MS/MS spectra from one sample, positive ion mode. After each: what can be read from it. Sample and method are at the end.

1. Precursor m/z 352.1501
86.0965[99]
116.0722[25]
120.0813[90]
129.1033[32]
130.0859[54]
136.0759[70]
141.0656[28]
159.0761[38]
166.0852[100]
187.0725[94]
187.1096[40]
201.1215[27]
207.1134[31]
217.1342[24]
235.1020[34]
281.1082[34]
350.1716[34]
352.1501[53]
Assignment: Likely formula C16H21N3O6 ([M+H]+, ion C16H22N3O6+). Confidence 0.73. RT 1.6 min.
Assigned peaks: 352.1501 = C16H22N3O6+ precursor | 217.1342 = C13H17N2O+ | 207.1134 = C11H15N2O2+ | 187.1096 = C11H13N3+• | 166.0852 = C9H12NO2+ | 159.0761 = C6H11N2O3+ | 141.0656 = C6H9N2O2+ | 136.0759 = C8H10NO+ | 130.0859 = C6H12NO2+ | 120.0813 = C8H10N+ | 86.0965 = C5H12N+
Ranked candidates for C16H21N3O6 [M+H]+: Ala-Asp-Phe, CC(N)C(=O)NC(CC(=O)O)C(=O)NC(Cc1ccccc1)C(=O)O: 0.16 | Asp-Ala-Phe, CC(NC(=O)C(N)CC(=O)O)C(=O)NC(Cc1ccccc1)C(=O)O: 0.08 | Glu-Gly-Phe, NC(CCC(=O)O)C(=O)NCC(=O)NC(Cc1ccccc1)C(=O)O: 0.07 | Gly-Glu-Phe, NCC(=O)NC(CCC(=O)O)C(=O)NC(Cc1ccccc1)C(=O)O: 0.07 | other: 0.62

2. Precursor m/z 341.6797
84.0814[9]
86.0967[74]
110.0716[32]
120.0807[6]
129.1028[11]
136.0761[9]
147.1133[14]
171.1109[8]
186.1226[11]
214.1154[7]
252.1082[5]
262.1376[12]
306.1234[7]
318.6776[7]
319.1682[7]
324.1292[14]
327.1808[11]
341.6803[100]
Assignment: Low-mass fragments fit 136.0761 C8H10NO+, 129.1028 C6H13N2O+, 120.0807 C8H10N+, 86.0967 C5H12N+, 84.0814 C5H10N+. RT 1.6 min.

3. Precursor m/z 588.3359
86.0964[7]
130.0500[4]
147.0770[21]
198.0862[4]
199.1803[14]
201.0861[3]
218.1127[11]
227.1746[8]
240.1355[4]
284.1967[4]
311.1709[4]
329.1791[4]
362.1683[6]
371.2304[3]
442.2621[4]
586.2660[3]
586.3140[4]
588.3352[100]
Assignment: Likely formula C25H45N7O9 ([M+H]+, ion C25H46N7O9+). Likely class: Polypeptides. Confidence 0.87. RT 1.6 min.
Assigned peaks: 588.3352 = C25H46N7O9+ precursor | 442.2621 = C15H36N7O8+ | 371.2304 = C19H33NO6+• | 284.1967 = C14H26N3O3+ | 240.1355 = C13H20O4+• | 227.1746 = C12H23N2O2+ | 218.1127 = C8H16N3O4+ | 201.0861 = C8H13N2O4+ | 199.1803 = C11H23N2O+ | 147.0770 = C5H11N2O3+ | 130.0500 = C5H8NO3+ | 86.0964 = C5H12N+

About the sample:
Sample origin: Mus musculus
Instrument: Bruker impact HD (Q-TOF)
Preparation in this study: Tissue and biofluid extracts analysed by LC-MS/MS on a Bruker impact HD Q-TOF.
Sample metadata: treatment: saline (vehicle control); time: embryonic day 17.5
Data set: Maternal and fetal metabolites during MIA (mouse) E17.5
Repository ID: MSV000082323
